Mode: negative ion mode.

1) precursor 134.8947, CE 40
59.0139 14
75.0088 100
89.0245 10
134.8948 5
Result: Formula: undetermined. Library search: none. The spectrum may be mixed. Elutes at 4.2 min.

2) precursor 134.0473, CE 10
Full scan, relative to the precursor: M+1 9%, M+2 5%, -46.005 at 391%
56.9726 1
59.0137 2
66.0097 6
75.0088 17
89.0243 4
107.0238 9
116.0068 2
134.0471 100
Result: The ion is C5H4N5-. Elutes at 4.2 min.

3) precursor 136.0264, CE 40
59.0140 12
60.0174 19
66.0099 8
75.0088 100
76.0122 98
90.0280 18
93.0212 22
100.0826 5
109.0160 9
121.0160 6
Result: Small ions: 75.0088 C2H3O3-, 59.0140 C2H3O2-. Formula: undetermined. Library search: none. The spectrum may be mixed. Elutes at 4.2 min.

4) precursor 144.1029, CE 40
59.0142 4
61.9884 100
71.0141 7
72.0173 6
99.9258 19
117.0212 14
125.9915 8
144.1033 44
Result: Peaks explained: 71.0141 C3H3O2-, 59.0142 C2H3O2-. Tentative composition C7H14NO2-. The spectrum may be mixed. Elutes at 4.2 min.

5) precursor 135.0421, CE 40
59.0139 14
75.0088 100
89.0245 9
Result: The ion is C4H3N6-. This scan alone may not settle the call. Some main peaks are unassigned, so the spectrum may be mixed. The spectrum may be mixed. Elutes at 4.3 min.

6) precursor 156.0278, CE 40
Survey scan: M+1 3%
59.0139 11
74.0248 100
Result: Ion C4H7NNaO4-, likely [M-H+HCOONa]- of C3H7NO2; structure open. This ion alone may not settle the call. Confidence 0.71. Elutes at 4.3 min.

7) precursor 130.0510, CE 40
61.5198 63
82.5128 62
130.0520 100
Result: The ion is C5H8NO3-. This scan alone may not settle the call. The spectrum may be mixed. Elutes at 4.3 min.

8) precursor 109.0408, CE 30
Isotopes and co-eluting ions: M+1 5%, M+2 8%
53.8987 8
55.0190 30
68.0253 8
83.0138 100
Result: The ion is C5H5N2O-. This ion alone may not settle the call. Some main peaks are unassigned, so the spectrum may be mixed. Elutes at 4.3 min.

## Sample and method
MS platform: Thermo Orbitrap Exploris 120
This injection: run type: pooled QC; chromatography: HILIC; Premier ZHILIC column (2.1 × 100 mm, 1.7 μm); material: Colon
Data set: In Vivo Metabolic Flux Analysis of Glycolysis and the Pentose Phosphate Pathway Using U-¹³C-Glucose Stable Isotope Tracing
